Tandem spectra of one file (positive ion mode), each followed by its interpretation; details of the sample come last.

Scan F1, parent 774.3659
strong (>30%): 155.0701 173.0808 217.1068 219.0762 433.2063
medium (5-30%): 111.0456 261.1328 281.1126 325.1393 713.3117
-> Fragments with one fitting formula: 111.0456 C6H7O2+. tR 4.8 min.

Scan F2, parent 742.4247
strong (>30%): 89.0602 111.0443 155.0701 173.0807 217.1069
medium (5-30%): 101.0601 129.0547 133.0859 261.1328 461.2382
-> Fragments with one fitting formula: 89.0602 C4H9O2+. Possible markers: 89.0602 (polyethylene glycol unit). tR 4.8 min.

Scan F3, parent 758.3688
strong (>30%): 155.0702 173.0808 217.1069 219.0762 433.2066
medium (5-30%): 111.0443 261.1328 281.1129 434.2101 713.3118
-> Neutral losses: C2H7N to 713.3118. tR 4.8 min.

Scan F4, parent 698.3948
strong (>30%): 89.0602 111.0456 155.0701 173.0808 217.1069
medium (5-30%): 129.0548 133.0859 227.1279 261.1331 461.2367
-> Candidate ion formulas, none certain: C32H60NO15+ 0.59. If right, neutral C32H56O15, [M+NH4]+. Assuming C32H60NO15+: fragment formulas: 461.2367 C22H37O10+, 261.1331 C12H21O6+, 227.1279 C12H19O4+, 217.1069 C10H17O5+, 173.0808 C8H13O4+, 129.0548 C6H9O3+, 111.0456 C6H7O2+, 89.0602 C4H9O2+. tR 4.8 min.

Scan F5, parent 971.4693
strong (>30%): 155.0702 217.1069 [C10H17O5+]
medium (5-30%): 111.0443 [C6H7O2+] 156.0734 173.0808 [C8H13O4+] 261.1331 [C12H21O6+] 389.1814 [C18H29O9+] 433.2066 [C20H33O10+] 477.2315 649.3054 [C30H49O15+]
-> Tentative composition C44H75O23+. Another ion of the same compound would help confirm this. tR 4.8 min.

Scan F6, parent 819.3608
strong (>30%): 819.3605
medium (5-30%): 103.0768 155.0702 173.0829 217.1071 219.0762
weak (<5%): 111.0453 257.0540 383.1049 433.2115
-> Fragments with one fitting formula: 111.0453 C6H7O2+, 103.0768 C5H11O2+. tR 4.8 min.

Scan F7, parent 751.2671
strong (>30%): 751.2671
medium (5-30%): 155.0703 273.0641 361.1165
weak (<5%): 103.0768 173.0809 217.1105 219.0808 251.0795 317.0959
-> Fragments with one fitting formula: 103.0768 C5H11O2+. tR 4.9 min.

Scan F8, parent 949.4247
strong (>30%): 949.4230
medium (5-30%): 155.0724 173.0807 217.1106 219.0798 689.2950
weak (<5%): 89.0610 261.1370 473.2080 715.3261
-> Tentative composition C42H70NaO22+. Another ion of the same compound would help confirm this. tR 4.8 min.

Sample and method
Source: Homo sapiens
Mass spectrometer: Q Exactive
Study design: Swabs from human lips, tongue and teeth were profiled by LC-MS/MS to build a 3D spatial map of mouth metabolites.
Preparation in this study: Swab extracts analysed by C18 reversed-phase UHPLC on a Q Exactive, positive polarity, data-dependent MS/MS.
Method: C18 RP-UHPLC, Q Exactive, positive mode
Material: mouth swab
Title: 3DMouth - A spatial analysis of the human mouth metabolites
Keywords: Human, Swab, Mouth, Teeth
